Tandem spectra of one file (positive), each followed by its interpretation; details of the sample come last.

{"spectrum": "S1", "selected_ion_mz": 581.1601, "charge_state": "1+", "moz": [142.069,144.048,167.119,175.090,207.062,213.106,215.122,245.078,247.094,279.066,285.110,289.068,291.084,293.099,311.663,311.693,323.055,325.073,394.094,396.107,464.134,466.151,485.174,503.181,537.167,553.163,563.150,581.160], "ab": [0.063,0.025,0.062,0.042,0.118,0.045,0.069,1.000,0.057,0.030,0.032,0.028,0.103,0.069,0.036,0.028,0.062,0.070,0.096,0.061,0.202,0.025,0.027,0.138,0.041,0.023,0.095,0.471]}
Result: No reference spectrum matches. Formula candidates: C29H29N2O9S+ (88% of fragment height). Low-mass fragments fit 167.119 C9H15N2O+. Retention time: 194 s.

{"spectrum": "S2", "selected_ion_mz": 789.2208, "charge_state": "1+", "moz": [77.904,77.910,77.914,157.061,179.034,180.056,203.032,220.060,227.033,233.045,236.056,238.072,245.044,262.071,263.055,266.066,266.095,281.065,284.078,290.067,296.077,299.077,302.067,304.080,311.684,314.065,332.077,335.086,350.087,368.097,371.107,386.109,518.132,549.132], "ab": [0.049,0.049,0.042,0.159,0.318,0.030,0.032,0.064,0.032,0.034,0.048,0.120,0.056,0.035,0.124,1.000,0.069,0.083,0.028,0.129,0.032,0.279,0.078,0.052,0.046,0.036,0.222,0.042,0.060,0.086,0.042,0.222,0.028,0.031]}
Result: Ion C32H41N2O21+, likely [M+H]+ of C32H40N2O21; structure open. Confidence 0.79. Retention time: 209 s.
Peak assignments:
  386.109 C16H20NO10+
  368.097 C16H18NO9+
  350.087 C16H16NO8+
  332.077 C16H14NO7+
  302.067 C15H12NO6+
  299.077 C13H15O8+
  290.067 C14H12NO6+
  281.065 C13H13O7+
  266.066 C12H12NO6+
  263.055 C13H11O6+
  245.044 C13H9O5+
  238.072 C11H12NO5+
  236.056 C11H10NO5+
  220.060 C11H10NO4+
  179.034 C9H7O4+
  157.061 C6H9N2O3+
Possible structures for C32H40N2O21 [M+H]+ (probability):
  O=C(NC(COC(=O)C(CO)NC(=O)c1cc(C2OC(CO)C(O)C(O)C2O)cc(O)c1O)C(=O)O)c1cc(C2OC(CO)C(O)C(O)C2O)cc(O)c1O: 47%
  none of these: 53%

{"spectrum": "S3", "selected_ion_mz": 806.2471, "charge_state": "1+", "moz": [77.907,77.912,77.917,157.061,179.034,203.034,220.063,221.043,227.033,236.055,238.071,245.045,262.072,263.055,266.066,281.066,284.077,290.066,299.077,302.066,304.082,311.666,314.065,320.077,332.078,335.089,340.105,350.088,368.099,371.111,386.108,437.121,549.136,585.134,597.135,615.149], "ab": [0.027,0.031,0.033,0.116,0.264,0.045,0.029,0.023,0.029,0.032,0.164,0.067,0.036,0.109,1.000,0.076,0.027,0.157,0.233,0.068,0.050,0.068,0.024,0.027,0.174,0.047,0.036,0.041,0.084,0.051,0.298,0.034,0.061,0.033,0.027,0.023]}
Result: Tentative composition C32H44N3O21+. Confidence 0.69. Retention time: 211 s.
Peak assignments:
  549.136 C24H25N2O13+
  386.108 C16H20NO10+
  368.099 C16H18NO9+
  350.088 C16H16NO8+
  332.078 C16H14NO7+
  304.082 C15H14NO6+
  302.066 C15H12NO6+
  299.077 C13H15O8+
  290.066 C14H12NO6+
  281.066 C13H13O7+
  266.066 C12H12NO6+
  263.055 C13H11O6+
  245.045 C13H9O5+
  238.071 C11H12NO5+
  203.034 C11H7O4+
  179.034 C9H7O4+
  157.061 C6H9N2O3+
Possible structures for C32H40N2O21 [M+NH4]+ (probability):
  O=C(NC(COC(=O)C(CO)NC(=O)c1cc(C2OC(CO)C(O)C(O)C2O)cc(O)c1O)C(=O)O)c1cc(C2OC(CO)C(O)C(O)C2O)cc(O)c1O: 43%
  none of these: 57%

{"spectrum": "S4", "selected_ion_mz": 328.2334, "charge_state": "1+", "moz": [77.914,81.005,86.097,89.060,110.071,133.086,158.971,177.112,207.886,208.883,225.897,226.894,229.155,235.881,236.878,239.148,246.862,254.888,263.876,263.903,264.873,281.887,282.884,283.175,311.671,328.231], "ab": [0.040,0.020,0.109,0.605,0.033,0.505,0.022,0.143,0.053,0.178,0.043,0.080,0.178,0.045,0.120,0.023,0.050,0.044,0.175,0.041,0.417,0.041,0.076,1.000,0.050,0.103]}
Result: Tentative composition C14H34NO7+. Confidence 0.71. Retention time: 223 s.
Peak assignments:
  328.231 precursor
  283.175 C12H27O7+ (loss of C2H7N)
  177.112 C8H17O4+
  133.086 C6H13O3+
  89.060 C4H9O2+
Possible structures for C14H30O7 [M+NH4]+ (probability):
  CCOCCOCCOCCOCCOCCOCCO: 28%
  CCC(O)COCCOCCOCCOCCOCCO: 7%
  none of these: 65%

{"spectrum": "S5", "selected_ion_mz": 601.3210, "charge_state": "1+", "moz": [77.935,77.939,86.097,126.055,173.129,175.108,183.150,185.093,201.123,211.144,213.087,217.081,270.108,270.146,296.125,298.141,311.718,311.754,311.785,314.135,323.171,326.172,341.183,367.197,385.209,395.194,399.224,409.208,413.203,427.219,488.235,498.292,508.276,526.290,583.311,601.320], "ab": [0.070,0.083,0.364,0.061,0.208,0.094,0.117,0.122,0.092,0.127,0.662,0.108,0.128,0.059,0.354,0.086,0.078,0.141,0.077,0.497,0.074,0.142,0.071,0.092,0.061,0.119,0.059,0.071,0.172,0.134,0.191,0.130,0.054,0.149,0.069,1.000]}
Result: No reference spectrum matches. Formula candidates: C26H45N6O10+ (96% of fragment height). Neutral losses: H2O to 583.311, C2H5NO2 to 526.290. Low-mass fragments fit 173.129 C8H17N2O2+, 86.097 C5H12N+. Possible markers: 86.097 (leucine or isoleucine immonium). Retention time: 226 s.

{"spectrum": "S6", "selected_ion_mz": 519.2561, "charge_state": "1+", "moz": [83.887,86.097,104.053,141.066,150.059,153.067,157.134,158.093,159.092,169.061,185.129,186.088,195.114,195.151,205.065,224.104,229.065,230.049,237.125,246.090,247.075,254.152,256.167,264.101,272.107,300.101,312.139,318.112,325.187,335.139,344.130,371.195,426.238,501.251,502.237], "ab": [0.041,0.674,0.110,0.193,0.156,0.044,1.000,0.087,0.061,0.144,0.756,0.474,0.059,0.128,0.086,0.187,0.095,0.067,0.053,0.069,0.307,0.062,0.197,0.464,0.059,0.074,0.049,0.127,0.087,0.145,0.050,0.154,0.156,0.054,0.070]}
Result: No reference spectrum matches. No formula scored well. Neutral losses: C12H20O10 to 195.151. Low-mass fragments fit 169.061 C7H9N2O3+, 159.092 C10H11N2+, 157.134 C8H17N2O+, 141.066 C6H9N2O2+, 86.097 C5H12N+. Possible markers: 86.097 (leucine or isoleucine immonium). Retention time: 234 s.

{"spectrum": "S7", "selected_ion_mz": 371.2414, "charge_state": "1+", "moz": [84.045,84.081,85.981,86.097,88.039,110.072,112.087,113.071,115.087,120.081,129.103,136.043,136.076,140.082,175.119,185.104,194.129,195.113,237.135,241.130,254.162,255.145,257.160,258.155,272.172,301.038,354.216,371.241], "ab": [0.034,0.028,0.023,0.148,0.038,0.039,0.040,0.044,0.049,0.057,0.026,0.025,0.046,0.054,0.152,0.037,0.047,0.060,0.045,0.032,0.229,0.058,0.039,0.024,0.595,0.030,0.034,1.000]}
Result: Tentatively Pro-Arg-Val, CC(C)C(NC(=O)C(CCCN=C(N)N)NC(=O)C1CCCN1)C(=O)O or a related isomer (C16H30N6O4, [M+H]+). Confidence 0.51. Retention time: 234 s.
Peak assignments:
  371.241 precursor
  272.172 C11H22N5O3+ (loss of C5H9NO)
  258.155 C10H20N5O3+
  257.160 C11H21N4O3+
  255.145 C11H19N4O3+
  254.162 C11H20N5O2+
  241.130 C10H17N4O3+
  237.135 C11H17N4O2+
  195.113 C10H15N2O2+
  194.129 C10H16N3O+
  185.104 C7H13N4O2+
  175.119 C6H15N4O2+
  140.082 C6H10N3O+
  136.076 C8H10NO+
  129.103 C6H13N2O+
  120.081 C8H10N+
  115.087 C5H11N2O+
  113.071 C5H9N2O+
  112.087 C5H10N3+
  110.072 C5H8N3+
  88.039 C3H6NO2+
  86.097 C5H12N+
  84.081 C5H10N+
  84.045 C4H6NO+
Possible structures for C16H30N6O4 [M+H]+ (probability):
  Pro-Arg-Val, CC(C)C(NC(=O)C(CCCN=C(N)N)NC(=O)C1CCCN1)C(=O)O: 37%
  none of these: 63%

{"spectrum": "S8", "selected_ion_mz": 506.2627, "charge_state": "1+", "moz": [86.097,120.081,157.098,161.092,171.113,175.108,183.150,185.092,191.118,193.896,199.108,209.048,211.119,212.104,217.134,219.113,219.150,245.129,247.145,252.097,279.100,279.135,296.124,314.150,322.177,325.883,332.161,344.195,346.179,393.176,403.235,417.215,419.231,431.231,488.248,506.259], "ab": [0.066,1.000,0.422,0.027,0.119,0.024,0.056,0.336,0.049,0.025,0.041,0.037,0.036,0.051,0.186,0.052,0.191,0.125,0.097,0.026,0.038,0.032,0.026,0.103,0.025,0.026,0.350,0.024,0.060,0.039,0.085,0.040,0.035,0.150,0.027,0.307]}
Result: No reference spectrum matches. No formula scored well. Neutral losses: C2H5NO2 to 431.231. Low-mass fragments fit 171.113 C8H15N2O2+, 157.098 C7H13N2O2+, 120.081 C8H10N+, 86.097 C5H12N+. Possible markers: 120.081 (phenylalanine immonium). Retention time: 242 s.

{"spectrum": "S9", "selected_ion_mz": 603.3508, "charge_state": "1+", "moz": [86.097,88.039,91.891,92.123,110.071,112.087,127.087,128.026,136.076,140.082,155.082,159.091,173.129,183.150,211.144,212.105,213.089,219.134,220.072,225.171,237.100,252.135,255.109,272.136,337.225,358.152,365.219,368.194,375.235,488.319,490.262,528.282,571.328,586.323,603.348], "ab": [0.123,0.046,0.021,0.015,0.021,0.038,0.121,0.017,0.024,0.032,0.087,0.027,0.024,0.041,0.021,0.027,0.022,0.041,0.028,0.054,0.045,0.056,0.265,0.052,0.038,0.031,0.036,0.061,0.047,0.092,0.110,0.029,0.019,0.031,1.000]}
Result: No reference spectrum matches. Formula candidates: C30H47N6O7+ (93% of fragment height). Neutral losses: NH3 to 586.323. Low-mass fragments fit 173.129 C8H17N2O2+, 159.091 C10H11N2+, 155.082 C7H11N2O2+, 140.082 C6H10N3O+, 136.076 C8H10NO+, 127.087 C6H11N2O+, 112.087 C5H10N3+, 110.071 C5H8N3+, 88.039 C3H6NO2+, 86.097 C5H12N+. Possible markers: 86.097 (leucine or isoleucine immonium). Retention time: 245 s.

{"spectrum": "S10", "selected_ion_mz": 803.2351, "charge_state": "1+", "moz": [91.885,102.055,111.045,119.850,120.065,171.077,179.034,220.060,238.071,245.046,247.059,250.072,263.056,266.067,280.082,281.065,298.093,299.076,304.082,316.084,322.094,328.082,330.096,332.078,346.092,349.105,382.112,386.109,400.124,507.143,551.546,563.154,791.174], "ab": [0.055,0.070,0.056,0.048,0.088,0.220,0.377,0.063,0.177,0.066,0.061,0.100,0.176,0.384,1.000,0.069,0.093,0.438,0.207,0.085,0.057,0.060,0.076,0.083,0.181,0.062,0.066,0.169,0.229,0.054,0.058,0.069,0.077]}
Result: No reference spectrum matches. No formula scored well. Low-mass fragments fit 171.077 C7H11N2O3+, 120.065 C4H10NO3+, 111.045 C6H7O2+, 102.055 C4H8NO2+. Retention time: 245 s.

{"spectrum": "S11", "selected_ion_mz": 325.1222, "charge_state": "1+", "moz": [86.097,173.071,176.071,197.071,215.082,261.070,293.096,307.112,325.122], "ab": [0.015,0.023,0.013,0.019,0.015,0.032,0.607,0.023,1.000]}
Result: Ion C15H21N2O4S+, likely [M+H]+ of C15H20N2O4S; structure open. Confidence 0.86. Retention time: 247 s.
Peak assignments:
  325.122 precursor
  293.096 C14H17N2O3S+ (loss of CH4O)
  261.070 C13H13N2O2S+ (loss of C2H8O2)

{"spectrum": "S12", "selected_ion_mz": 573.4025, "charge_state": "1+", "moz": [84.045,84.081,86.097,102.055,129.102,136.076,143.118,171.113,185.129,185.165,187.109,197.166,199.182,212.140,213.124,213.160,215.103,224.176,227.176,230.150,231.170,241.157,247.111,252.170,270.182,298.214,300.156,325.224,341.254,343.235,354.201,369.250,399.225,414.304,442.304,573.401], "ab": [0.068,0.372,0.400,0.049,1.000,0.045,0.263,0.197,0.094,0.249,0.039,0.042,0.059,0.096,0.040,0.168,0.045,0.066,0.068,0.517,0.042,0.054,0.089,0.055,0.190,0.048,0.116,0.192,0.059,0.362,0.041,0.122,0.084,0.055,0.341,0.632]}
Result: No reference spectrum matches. Formula candidates: C32H53N4O5+ (91% of fragment height). Low-mass fragments fit 171.113 C8H15N2O2+, 143.118 C7H15N2O+, 129.102 C6H13N2O+, 86.097 C5H12N+, 84.081 C5H10N+, 84.045 C4H6NO+. Possible markers: 86.097 (leucine or isoleucine immonium), 84.081 (lysine or pipecolate immonium). Retention time: 249 s.

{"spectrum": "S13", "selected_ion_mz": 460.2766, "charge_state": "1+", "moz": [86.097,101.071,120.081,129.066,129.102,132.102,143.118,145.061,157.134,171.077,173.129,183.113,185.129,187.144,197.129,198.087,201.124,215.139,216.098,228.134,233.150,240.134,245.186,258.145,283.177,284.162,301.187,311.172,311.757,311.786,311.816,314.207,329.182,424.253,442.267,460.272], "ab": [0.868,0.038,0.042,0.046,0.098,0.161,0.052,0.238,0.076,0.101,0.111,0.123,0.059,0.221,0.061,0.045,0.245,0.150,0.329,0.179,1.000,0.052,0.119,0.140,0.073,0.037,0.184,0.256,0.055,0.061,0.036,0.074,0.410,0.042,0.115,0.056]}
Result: Ion C20H38N5O7+, likely [M+H]+ of C20H37N5O7; structure open. Confidence 0.90. Retention time: 251 s.
Peak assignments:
  460.272 precursor
  442.267 C20H36N5O6+ (loss of H2O)
  329.182 C14H25N4O5+
  314.207 C15H28N3O4+
  311.172 C14H23N4O4+
  301.187 C13H25N4O4+
  283.177 C13H23N4O3+
  258.145 C11H20N3O4+
  245.186 C12H25N2O3+
  240.134 C11H18N3O3+
  233.150 C10H21N2O4+
  228.134 C10H18N3O3+
  216.098 C8H14N3O4+
  215.139 C10H19N2O3+
  201.124 C9H17N2O3+
  198.087 C8H12N3O3+
  197.129 C10H17N2O2+
  187.144 C9H19N2O2+
  185.129 C9H17N2O2+
  183.113 C9H15N2O2+
  173.129 C8H17N2O2+
  171.077 C7H11N2O3+
  157.134 C8H17N2O+
  145.061 C5H9N2O3+
  143.118 C7H15N2O+
  132.102 C6H14NO2+
  129.102 C6H13N2O+
  129.066 C5H9N2O2+
  120.081 C8H10N+
  86.097 C5H12N+

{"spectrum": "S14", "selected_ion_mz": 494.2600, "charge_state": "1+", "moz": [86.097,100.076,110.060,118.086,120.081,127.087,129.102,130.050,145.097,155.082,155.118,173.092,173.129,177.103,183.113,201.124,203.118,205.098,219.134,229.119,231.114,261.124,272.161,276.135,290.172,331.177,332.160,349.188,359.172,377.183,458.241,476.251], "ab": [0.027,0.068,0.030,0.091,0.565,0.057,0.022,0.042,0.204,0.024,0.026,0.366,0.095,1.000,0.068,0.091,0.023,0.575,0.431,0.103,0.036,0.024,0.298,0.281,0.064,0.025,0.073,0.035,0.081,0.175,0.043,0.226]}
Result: Ion C23H36N5O7+, likely [M+H]+ of C23H35N5O7; structure open. Confidence 0.83. Retention time: 253 s.
Peak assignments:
  476.251 C23H34N5O6+ (loss of H2O)
  458.241 C23H32N5O5+ (loss of 2 H2O)
  377.183 C18H25N4O5+
  359.172 C18H23N4O4+
  332.160 C17H22N3O4+
  290.172 C12H24N3O5+
  276.135 C14H18N3O3+
  272.161 C12H22N3O4+
  229.119 C10H17N2O4+
  219.134 C9H19N2O4+
  205.098 C11H13N2O2+
  201.124 C9H17N2O3+
  183.113 C9H15N2O2+
  177.103 C10H13N2O+
  173.129 C8H17N2O2+
  173.092 C7H13N2O3+
  145.097 C6H13N2O2+
  130.050 C5H8NO3+
  127.087 C6H11N2O+
  120.081 C8H10N+
  118.086 C5H12NO2+
  100.076 C5H10NO+
Possible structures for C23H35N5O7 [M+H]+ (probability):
  CC(NC(=O)C(Cc1ccccc1)NC(=O)CN)C(=O)NC(C(=O)NC(C(=O)O)C(C)C)C(C)O (in silico): 15%
  none of these: 85%

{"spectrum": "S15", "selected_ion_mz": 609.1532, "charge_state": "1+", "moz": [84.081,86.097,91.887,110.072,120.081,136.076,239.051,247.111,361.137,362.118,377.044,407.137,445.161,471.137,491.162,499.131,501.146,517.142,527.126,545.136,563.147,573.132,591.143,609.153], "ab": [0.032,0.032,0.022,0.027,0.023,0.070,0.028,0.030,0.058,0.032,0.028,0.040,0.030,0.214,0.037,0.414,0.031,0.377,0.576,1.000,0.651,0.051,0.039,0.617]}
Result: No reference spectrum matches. No formula scored well. Neutral losses: CH2O2 to 563.147, CH2O2 + H2O to 545.136. Low-mass fragments fit 136.076 C8H10NO+. Retention time: 254 s.

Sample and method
Organism: Escherichia coli
Instrument: Q Exactive
Study design: Benchmarking of a chelomics approach (post-column metal infusion to detect metal-binding compounds) against native metabolomics. Tested on E. coli Nissle culture extracts with domoic acid and on purified siderophore and domoic acid standards.
Treatment: domoic acid
Method: chelomics
Strain: Nissle
Material: culture extract
Data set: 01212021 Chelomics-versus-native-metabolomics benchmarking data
Keywords: siderophore, benchmarking, metal-binding, domoic acid
Accession: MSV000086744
